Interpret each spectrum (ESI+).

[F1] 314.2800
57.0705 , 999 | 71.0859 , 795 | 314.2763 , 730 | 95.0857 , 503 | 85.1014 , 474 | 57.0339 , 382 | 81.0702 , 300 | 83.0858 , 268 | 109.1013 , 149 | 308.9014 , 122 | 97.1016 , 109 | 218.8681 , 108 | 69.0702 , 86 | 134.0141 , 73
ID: By mass alone: 109.1013 C8H13+, 97.1016 C7H13+, 95.0857 C7H11+, 85.1014 C6H13+, 83.0858 C6H11+, 81.0702 C6H9+, 71.0859 C5H11+, 69.0702 C5H9+, 57.0705 C4H9+, 57.0339 C3H5O+. tR 424 s.

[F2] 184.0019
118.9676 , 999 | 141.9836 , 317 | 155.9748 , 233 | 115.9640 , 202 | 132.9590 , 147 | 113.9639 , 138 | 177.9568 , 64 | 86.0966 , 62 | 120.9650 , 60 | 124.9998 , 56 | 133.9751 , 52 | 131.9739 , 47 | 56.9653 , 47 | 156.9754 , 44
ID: Likely inorganic or metal-containing ion. Estimated probability 0.80. tR 424 s.

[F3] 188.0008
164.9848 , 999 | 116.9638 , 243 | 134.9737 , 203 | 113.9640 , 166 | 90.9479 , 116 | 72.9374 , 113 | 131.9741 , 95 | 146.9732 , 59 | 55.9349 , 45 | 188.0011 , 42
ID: Likely inorganic or metal-containing ion. Estimated probability 0.80. tR 426 s.

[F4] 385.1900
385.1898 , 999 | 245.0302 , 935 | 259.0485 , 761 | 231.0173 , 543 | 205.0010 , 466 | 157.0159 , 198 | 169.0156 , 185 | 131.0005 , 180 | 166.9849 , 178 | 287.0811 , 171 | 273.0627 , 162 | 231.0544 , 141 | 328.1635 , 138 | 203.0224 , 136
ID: Likely metal adduct ion. This scan alone may not settle the call. Estimated probability 0.82. tR 427 s.

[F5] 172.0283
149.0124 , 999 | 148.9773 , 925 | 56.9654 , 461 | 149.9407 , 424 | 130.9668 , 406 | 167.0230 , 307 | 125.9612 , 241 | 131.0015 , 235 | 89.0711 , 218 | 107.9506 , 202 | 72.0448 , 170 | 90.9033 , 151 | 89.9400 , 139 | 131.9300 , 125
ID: Probably not a sample metabolite as such: calcium adduct ion, CaC6H9N2Na+. Estimated probability 0.75. tR 427 s.

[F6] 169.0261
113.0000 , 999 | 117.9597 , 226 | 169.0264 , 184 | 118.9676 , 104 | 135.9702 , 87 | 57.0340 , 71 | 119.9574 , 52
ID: C4H10O5P+; most likely C4H9O5P as [M+H]+. No structure assigned. Likely class: Organic phosphoric acids and derivatives. This scan alone may not settle the call. Estimated probability 0.84. tR 428 s.
Possible structures for C4H9O5P [M+H]+ (probability): methyl oxiran-2-ylmethyl hydrogen phosphate, COP(=O)(O)OCC1CO1 0.12; COP1(=O)OCC(O)CO1 0.03; other 0.85
Peaks: 169.0264 C4H10O5P+ (precursor); 113.0000 CH6O4P+; 57.0340 C3H5O+

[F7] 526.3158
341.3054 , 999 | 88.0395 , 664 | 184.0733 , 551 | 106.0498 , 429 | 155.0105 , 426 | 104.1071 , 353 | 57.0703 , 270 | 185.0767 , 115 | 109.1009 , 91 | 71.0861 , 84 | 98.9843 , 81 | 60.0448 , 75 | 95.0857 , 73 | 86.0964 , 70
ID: A weak lead: LPS 18:0, C24H48NO9P, [M+H]+. Estimated probability 0.91. tR 429 s.
Peaks: 341.3054 C21H41O3+; 184.0733 C5H15NO4P+; 155.0105 C3H8O5P+; 109.1009 C8H13+; 106.0498 C3H8NO3+; 104.1071 C5H14NO+; 98.9843 H4O4P+; 95.0857 C7H11+; 88.0395 C3H6NO2+; 86.0964 C5H12N+; 71.0861 C5H11+; 60.0448 C2H6NO+; 57.0703 C4H9+

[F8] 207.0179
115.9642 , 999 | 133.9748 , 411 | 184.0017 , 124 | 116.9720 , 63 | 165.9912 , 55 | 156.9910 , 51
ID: Likely inorganic or metal-containing ion. This scan alone may not settle the call. Estimated probability 0.78. tR 430 s.

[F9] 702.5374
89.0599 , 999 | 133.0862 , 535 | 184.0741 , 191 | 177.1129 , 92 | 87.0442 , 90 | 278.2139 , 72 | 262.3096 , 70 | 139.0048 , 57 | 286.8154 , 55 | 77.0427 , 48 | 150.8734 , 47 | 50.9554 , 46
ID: C35H76NO12+; most likely C35H72O12 as [M+NH4]+. No structure assigned. Likely class: Organooxygen compounds. Estimated probability 0.82. tR 431 s.
Possible structures for C35H72O12 [M+NH4]+ (probability): CCCCCCCCCCCCCOCCOCCOCCOCCOCCOCCOCCOCCOCCOCCOCCO 0.46; CC(C)CCCCCCCCCCOCCOCCOCCOCCOCCOCCOCCOCCOCCOCCOCCO 0.04; other 0.50
Peaks: 184.0741 C9H12O4+•; 177.1129 C8H17O4+; 133.0862 C6H13O3+; 89.0599 C4H9O2+; 87.0442 C4H7O2+

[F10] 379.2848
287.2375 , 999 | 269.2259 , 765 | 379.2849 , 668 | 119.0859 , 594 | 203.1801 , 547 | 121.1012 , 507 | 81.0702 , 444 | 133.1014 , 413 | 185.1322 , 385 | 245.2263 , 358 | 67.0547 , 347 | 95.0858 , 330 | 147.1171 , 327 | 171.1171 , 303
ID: C23H39O4+; most likely C23H38O4 as [M+H]+. No structure assigned. Likely class: Glycerolipids. Estimated probability 0.99. tR 432 s.
Peaks: 379.2849 C23H39O4+ (precursor); 287.2375 C20H31O+; 269.2259 C20H29+; 245.2263 C18H29+; 203.1801 C15H23+; 185.1322 C14H17+; 171.1171 C13H15+; 147.1171 C11H15+; 133.1014 C10H13+; 121.1012 C9H13+; 119.0859 C9H11+; 95.0858 C7H11+; 81.0702 C6H9+; 67.0547 C5H7+

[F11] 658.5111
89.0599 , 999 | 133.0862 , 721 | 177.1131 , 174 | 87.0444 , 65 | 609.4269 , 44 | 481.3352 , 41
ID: C33H72NO11+; most likely C33H68O11 as [M+NH4]+. No structure assigned. Likely class: Organooxygen compounds. Estimated probability 0.78. tR 432 s.
Possible structures for C33H68O11 [M+NH4]+ (probability): C13-Alcohol-10-ethoxylate, CCCCCCCCCCCCCOCCOCCOCCOCCOCCOCCOCCOCCOCCOCCO 0.23; CCCCCCCCCCCC(C)OCCOCCOCCOCCOCCOCCOCCOCCOCCOCCO 0.20; CC(C)CCCCCCCCCCOCCOCCOCCOCCOCCOCCOCCOCCOCCOCCO 0.05; other 0.52
Peaks: 177.1131 C8H17O4+; 133.0862 C6H13O3+; 89.0599 C4H9O2+; 87.0444 C4H7O2+

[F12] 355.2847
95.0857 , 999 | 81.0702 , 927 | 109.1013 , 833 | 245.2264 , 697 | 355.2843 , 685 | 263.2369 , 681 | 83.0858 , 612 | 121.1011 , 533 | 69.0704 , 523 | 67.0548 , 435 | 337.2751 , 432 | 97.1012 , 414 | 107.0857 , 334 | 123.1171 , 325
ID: C21H39O4+; most likely C21H38O4 as [M+H]+. No structure assigned. Estimated probability 0.97. tR 433 s.
Peaks: 355.2843 C21H39O4+ (precursor); 337.2751 C21H37O3+; 263.2369 C18H31O+; 245.2264 C18H29+; 123.1171 C9H15+; 121.1011 C9H13+; 109.1013 C8H13+; 107.0857 C8H11+; 97.1012 C7H13+; 95.0857 C7H11+; 83.0858 C6H11+; 81.0702 C6H9+; 69.0704 C5H9+; 67.0548 C5H7+

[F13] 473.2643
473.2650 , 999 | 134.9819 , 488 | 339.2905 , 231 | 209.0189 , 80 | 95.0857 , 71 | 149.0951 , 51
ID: [M+Na]+ of C22H43O7P; a weak lead is CCCCCCCCC=CCCCCCCCC(=O)OCC(O)COP(=O)(O)OC or something close to it. Likely class: Glycerophospholipids. Estimated probability 0.52. tR 438 s.
Possible structures for C22H43O7P [M+Na]+ (probability): CCCCCCCCC=CCCCCCCCC(=O)OCC(O)COP(=O)(O)OC 0.52; (2-methoxy-3-phosphonooxypropyl) (Z)-octadec-9-enoate, CCCCCCCCC=CCCCCCCCC(=O)OCC(COP(=O)(O)O)OC 0.17; CCCCCCCCC=CCCCCCCCC(=O)OC(CO)COP(=O)(O)OC 0.08; other 0.23
Peaks: 473.2650 C22H43NaO7P+ (precursor); 339.2905 C21H39O3+; 209.0189 C4H11NaO6P+; 134.9819 CH5NaO4P+; 95.0857 C7H11+

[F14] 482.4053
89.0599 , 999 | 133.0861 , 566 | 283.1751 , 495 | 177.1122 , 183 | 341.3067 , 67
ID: C25H56NO7+; most likely C25H52O7 as [M+NH4]+. No structure assigned. Likely class: Organooxygen compounds. Estimated probability 0.88. tR 438 s.
Possible structures for C25H52O7 [M+NH4]+ (probability): CCCCCCCCCCCCCOCCOCCOCCOCCOCCOCCO 0.27; CCCCCCCCCCCC(C)OCCOCCOCCOCCOCCOCCO (in silico) 0.08; other 0.65
Peaks: 283.1751 C12H27O7+

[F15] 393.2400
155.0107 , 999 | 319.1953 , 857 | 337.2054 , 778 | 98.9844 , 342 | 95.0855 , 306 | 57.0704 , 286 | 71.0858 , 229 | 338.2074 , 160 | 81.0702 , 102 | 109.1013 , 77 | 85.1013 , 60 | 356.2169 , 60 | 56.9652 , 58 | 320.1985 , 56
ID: Tentative composition C19H38O6P+. Estimated probability 0.54. tR 440 s.
Possible structures for C19H37O6P [M+H]+ (probability): CPA(16:0/0:0), CCCCCCCCCCCCCCCC(=O)OCC1COP(=O)(O)O1 0.39; other 0.61
Peaks: 155.0107 C3H8O5P+; 109.1013 C8H13+; 98.9844 H4O4P+; 95.0855 C7H11+; 85.1013 C6H13+; 81.0702 C6H9+; 71.0858 C5H11+; 57.0704 C4H9+

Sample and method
Organism or sample type: Mus musculus
Mass spectrometer: Q Exactive
Study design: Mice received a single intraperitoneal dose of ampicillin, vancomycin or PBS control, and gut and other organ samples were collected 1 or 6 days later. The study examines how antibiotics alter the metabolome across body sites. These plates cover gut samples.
Run details: extract: methanol-water (1:1); method: reverse phase C18, positive ESI, Q Exactive; material: esophagus
Project: ABX 3D Mouse Plates 1-16
Accession: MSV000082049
